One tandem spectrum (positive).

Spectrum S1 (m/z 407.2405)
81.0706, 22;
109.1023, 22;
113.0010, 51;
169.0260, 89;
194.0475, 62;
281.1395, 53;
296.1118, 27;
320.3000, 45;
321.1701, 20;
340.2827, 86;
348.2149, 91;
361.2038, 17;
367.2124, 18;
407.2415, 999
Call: Tentative composition C21H36NaO6+. This scan alone may not settle the call. RT = 295 s

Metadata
Organism or sample type: Zea mays with Bacillus subtilis
Acquired on: Q-Exactive
Preparation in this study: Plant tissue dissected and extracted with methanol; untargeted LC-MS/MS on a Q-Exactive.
Sample metadata: material: corn plant tissue; extract: methanol; treatment: Bacillus subtilis inoculation
Dataset: Corn-Bacillus Interaction V
